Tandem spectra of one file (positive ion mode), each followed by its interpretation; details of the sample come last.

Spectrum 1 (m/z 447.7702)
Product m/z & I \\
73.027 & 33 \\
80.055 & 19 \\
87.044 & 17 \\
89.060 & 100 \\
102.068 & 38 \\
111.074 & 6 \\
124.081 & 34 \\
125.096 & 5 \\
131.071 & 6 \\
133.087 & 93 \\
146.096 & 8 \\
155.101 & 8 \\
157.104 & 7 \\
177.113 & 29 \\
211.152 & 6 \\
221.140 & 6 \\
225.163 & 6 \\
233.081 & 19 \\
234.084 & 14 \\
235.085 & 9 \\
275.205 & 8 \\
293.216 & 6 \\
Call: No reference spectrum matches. No confident formula. Small ions: 89.060 C4H9O2+, 87.044 C4H7O2+, 73.027 C3H5O2+. RT 3.8 min.

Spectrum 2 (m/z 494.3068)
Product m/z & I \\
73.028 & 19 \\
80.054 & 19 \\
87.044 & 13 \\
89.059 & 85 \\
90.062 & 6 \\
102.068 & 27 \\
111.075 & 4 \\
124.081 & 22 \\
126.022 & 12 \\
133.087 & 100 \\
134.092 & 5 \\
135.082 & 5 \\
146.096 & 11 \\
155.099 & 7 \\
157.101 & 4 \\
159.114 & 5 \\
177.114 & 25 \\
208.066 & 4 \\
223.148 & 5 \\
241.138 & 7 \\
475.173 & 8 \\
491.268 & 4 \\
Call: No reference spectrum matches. No confident formula. Small ions: 89.059 C4H9O2+, 87.044 C4H7O2+, 73.028 C3H5O2+. RT 3.9 min.

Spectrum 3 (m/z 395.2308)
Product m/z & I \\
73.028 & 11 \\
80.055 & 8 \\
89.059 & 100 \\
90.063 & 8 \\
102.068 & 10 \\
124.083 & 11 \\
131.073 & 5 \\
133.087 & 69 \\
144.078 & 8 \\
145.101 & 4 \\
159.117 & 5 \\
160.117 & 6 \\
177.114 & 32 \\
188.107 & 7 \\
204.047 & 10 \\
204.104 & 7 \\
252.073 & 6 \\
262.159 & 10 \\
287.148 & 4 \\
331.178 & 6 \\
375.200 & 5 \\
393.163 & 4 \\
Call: Likely magnesium adduct ion: MgC18H33N3O5+. (p = 0.52). RT 3.7 min.

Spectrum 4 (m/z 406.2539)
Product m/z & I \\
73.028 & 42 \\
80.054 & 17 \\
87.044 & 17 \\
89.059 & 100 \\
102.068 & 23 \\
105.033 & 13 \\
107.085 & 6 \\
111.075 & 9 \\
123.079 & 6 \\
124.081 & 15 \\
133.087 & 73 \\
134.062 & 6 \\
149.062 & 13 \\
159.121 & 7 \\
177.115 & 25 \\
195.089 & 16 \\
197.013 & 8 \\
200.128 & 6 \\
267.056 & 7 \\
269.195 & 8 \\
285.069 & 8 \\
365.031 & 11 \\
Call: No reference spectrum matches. No confident formula. Small ions: 89.059 C4H9O2+, 87.044 C4H7O2+, 73.028 C3H5O2+. RT 3.7 min.

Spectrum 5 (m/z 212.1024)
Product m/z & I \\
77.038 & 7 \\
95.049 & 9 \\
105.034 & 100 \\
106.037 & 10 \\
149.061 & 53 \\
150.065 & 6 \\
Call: [M+H]+ of C11H14O4; best candidate, uncertain: 2-(2-Hydroxyethoxy)ethyl benzoate, O=C(OCCOCCO)c1ccccc1. The selected precursor is its M+1 isotope peak. (p = 0.65). RT 3.7 min.

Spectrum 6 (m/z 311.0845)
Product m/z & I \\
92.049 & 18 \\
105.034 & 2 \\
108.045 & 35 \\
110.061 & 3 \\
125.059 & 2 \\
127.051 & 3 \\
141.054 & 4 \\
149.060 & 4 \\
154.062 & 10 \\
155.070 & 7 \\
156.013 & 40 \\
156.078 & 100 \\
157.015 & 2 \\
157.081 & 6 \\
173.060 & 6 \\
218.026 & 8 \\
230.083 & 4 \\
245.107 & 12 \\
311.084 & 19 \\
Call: Likely Sulfadimethoxine, COc1cc(NS(=O)(=O)c2ccc(N)cc2)nc(OC)n1 or a close isomer (C12H14N4O4S, [M+H]+). This scan alone may not settle the call. (p = 0.70). RT 3.9 min.
Peaks:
  92.049: C6H6N+
  108.045: C6H6NO+
  149.060: C9H9O2+ loss of C3H6N4O2S
  155.070: C8H11O3+ loss of C4H4N4OS
  156.013: C6H6NO2S+ loss of C6H9N3O2
  218.026: C11H8NO2S+ loss of CH7N3O2
Ranked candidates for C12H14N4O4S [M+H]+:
  Sulfadimethoxine, COc1cc(NS(=O)(=O)c2ccc(N)cc2)nc(OC)n1: 27%
  Sulfadoxine, COc1ncnc(NS(=O)(=O)c2ccc(N)cc2)c1OC: 8%
  sulphamoprine, COc1cc(OC)nc(NS(=O)(=O)c2ccc(N)cc2)n1: 3%
  none of these: 62%

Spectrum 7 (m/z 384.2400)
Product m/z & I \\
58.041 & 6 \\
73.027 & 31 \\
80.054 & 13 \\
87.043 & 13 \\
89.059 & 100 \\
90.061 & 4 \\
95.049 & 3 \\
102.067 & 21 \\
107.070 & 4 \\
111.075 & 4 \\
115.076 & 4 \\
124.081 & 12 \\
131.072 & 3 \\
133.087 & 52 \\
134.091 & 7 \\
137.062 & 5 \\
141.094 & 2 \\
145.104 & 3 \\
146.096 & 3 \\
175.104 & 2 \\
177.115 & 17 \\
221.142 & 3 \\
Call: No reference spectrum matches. No confident formula. Small ions: 89.059 C4H9O2+, 87.043 C4H7O2+, 73.027 C3H5O2+. RT 3.7 min.

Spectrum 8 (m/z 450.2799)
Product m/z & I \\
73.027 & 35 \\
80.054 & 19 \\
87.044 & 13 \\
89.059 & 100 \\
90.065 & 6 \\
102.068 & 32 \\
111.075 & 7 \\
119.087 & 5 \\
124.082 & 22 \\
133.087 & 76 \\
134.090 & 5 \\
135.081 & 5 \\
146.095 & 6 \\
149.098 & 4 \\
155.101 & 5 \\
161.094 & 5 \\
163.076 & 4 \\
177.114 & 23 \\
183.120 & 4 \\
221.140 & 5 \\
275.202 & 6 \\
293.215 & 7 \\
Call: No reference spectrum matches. No confident formula. Small ions: 89.059 C4H9O2+, 87.044 C4H7O2+, 73.027 C3H5O2+. RT 3.8 min.

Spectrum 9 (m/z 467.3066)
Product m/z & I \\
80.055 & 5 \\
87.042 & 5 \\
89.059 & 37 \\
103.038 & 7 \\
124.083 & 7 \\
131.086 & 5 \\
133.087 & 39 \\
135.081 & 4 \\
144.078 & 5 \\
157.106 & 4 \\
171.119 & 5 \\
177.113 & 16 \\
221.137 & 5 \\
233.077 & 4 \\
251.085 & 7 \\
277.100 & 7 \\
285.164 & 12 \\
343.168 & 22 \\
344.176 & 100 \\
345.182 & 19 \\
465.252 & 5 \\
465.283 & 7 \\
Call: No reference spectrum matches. No confident formula. Small ions: 103.038 C4H7O3+, 89.059 C4H9O2+. RT 3.9 min.

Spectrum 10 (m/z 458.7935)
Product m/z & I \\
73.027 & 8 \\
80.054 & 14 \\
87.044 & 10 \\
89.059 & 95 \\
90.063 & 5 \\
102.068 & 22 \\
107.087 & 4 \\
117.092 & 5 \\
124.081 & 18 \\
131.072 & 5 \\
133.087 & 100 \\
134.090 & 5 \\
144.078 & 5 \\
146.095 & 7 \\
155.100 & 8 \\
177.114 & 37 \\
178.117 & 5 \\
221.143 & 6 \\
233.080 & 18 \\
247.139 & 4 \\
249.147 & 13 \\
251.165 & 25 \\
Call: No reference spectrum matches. No confident formula. Small ions: 89.059 C4H9O2+, 87.044 C4H7O2+, 73.027 C3H5O2+. RT 3.8 min.

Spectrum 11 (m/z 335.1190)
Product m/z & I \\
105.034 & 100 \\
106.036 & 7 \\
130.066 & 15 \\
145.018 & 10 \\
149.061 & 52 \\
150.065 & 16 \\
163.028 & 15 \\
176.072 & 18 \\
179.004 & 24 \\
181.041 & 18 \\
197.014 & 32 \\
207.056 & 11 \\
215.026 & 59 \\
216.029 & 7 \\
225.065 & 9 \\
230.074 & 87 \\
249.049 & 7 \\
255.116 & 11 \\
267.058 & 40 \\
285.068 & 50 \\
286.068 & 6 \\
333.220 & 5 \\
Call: Likely metal adduct ion. (p = 0.66). RT 3.8 min.

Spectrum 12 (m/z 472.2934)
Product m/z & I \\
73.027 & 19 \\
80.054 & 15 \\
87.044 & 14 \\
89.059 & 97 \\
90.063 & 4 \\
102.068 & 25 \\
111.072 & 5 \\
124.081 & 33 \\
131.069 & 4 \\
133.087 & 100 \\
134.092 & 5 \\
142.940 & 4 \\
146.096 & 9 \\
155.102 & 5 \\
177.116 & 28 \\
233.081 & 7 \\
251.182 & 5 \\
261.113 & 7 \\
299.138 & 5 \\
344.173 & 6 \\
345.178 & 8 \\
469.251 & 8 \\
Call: Tentative composition C24H42NO8+. This scan alone may not settle the call. (p = 0.77). RT 3.9 min.
Peaks:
  73.027: C3H5O2+
  87.044: C4H7O2+
  89.059: C4H9O2+
  131.069: C6H11O3+
  133.087: C6H13O3+
  146.096: C10H12N+
  233.081: C13H13O4+
  251.182: C12H27O5+
  344.173: C16H26NO7+ loss of C8H16O

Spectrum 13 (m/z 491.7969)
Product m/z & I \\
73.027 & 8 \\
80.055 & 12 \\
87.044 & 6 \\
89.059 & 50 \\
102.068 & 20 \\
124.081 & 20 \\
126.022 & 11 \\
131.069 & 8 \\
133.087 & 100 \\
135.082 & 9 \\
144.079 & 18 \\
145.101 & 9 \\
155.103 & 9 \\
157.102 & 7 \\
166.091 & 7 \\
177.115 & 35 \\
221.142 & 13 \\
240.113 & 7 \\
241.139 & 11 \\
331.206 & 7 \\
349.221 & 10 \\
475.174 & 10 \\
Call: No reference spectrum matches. No confident formula. Small ions: 89.059 C4H9O2+, 87.044 C4H7O2+, 73.027 C3H5O2+. RT 3.9 min.

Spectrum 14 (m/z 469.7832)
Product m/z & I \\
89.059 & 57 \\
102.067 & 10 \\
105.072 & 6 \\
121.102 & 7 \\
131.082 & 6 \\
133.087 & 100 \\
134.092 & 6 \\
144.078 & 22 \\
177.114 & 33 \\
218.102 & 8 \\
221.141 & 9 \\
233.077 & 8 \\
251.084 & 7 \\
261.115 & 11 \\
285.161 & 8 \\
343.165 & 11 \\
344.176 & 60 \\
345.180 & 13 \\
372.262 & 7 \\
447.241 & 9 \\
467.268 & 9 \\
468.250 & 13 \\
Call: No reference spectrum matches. No confident formula. Small ions: 121.102 C9H13+, 89.059 C4H9O2+. RT 3.8 min.

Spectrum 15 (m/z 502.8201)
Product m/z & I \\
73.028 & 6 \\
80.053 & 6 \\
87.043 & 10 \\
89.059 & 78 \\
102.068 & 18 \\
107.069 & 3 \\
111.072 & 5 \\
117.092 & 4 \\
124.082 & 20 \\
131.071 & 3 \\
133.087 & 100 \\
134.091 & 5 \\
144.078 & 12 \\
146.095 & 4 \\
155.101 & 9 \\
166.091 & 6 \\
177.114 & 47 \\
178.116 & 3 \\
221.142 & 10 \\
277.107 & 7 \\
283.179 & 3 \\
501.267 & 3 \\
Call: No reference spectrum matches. No confident formula. Small ions: 89.059 C4H9O2+, 87.043 C4H7O2+, 73.028 C3H5O2+. RT 3.9 min.

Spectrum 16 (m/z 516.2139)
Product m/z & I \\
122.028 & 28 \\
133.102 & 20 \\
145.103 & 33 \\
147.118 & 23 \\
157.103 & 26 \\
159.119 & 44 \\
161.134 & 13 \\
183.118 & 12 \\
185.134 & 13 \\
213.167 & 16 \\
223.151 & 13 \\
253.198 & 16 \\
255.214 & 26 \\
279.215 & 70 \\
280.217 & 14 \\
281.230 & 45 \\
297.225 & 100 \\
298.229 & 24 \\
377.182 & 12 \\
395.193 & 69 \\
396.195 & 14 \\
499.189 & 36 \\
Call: Tentative composition C24H38NO7S2+. This scan alone may not settle the call. (p = 0.68). RT 3.7 min.
Peaks:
  122.028: C3H8NO2S+
  133.102: C10H13+
  147.118: C11H15+
  157.103: C9H17S+
  159.119: C9H19S+
  161.134: C9H21S+
  213.167: C13H25S+
  255.214: C16H31S+
  281.230: C18H33S+
  297.225: C18H33OS+

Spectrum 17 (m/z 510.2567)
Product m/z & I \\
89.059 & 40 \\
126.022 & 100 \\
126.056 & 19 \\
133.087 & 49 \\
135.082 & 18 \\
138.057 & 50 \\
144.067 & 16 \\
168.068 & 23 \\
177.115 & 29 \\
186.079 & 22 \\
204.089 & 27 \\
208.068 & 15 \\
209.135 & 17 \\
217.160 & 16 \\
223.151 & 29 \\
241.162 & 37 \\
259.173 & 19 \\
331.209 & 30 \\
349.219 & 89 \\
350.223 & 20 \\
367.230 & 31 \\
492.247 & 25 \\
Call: Tentative composition C26H40NO7S+. This scan alone may not settle the call. (p = 0.87). RT 3.9 min.
Peaks:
  126.022: C2H8NO3S+
  126.056: C6H8NO2+
  135.082: C9H11O+
  144.067: C6H10NO3+
  168.068: C5H14NO3S+
  209.135: C13H21S+
  223.151: C14H23S+
  241.162: C14H25OS+
  259.173: C14H27O2S+
  492.247: C26H38NO6S+ loss of H2O

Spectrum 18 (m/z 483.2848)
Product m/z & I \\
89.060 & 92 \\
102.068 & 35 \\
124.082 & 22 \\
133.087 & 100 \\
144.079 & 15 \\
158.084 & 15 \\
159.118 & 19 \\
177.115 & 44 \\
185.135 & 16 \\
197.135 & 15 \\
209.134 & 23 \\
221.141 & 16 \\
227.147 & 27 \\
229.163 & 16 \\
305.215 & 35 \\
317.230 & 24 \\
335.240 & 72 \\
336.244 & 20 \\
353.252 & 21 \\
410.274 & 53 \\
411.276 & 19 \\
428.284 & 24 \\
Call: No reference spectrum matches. No confident formula. Small ions: 89.060 C4H9O2+. RT 3.9 min.

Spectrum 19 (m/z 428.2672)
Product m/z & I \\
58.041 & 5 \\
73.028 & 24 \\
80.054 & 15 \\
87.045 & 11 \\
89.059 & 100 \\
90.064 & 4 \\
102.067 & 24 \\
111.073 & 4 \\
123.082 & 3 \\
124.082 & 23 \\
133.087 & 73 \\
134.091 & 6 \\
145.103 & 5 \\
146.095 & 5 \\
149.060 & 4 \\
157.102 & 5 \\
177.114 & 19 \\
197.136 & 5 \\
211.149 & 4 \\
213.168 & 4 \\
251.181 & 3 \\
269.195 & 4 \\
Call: Tentative composition C22H38NO7+. The call may need more than this one scan. (p = 0.50). RT 3.8 min.
Peaks:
  73.028: C3H5O2+
  87.045: C4H7O2+
  89.059: C4H9O2+
  133.087: C6H13O3+
  145.103: C11H13+
  149.060: C9H9O2+
  157.102: C12H13+

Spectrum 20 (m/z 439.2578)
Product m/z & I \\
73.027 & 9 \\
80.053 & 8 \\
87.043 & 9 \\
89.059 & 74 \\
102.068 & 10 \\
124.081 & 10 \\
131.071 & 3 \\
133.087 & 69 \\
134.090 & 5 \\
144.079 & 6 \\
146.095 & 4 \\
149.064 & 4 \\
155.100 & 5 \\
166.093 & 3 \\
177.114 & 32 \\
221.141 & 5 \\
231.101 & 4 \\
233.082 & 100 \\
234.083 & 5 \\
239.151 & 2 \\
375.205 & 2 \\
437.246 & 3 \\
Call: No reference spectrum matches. No confident formula. Small ions: 89.059 C4H9O2+, 87.043 C4H7O2+, 73.027 C3H5O2+. RT 3.8 min.

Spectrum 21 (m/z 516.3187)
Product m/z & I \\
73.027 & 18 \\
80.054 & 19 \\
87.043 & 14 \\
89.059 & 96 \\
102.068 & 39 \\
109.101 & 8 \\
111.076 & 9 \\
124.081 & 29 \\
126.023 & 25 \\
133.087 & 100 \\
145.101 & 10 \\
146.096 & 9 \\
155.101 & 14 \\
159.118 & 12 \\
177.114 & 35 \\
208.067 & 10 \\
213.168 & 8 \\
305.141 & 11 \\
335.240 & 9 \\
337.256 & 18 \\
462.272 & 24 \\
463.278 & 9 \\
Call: Tentative composition C26H46NO9+. This scan alone may not settle the call. (p = 0.72). RT 4.0 min.
Peaks:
  73.027: C3H5O2+
  87.043: C4H7O2+
  89.059: C4H9O2+
  109.101: C8H13+
  133.087: C6H13O3+
  145.101: C11H13+
  146.096: C10H12N+
  159.118: C12H15+
  462.272: C22H40NO9+ loss of C4H6

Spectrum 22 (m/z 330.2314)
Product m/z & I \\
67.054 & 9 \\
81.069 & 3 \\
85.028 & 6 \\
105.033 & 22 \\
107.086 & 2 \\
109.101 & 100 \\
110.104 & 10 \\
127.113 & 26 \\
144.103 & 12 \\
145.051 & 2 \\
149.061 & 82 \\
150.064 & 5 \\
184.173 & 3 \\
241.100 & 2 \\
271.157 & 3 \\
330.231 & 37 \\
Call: Tentative composition C17H32NO5+. (p = 0.60). RT 3.9 min.
Peaks:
  67.054: C5H7+
  85.028: C4H5O2+
  105.033: C7H5O+
  109.101: C8H13+
  127.113: C8H15O+
  144.103: C7H14NO2+ loss of C10H18O3
  149.061: C9H9O2+ loss of C8H23NO3
  330.231: C17H32NO5+ (precursor)

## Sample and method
Sample origin: Homo sapiens
Instrument: maXis
Preparation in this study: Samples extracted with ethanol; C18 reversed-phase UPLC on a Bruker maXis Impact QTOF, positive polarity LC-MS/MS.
Material: feces
Method: C18 RP-UPLC maXis Impact positive mode
Clinical group: healthy late preterm infant
Tags: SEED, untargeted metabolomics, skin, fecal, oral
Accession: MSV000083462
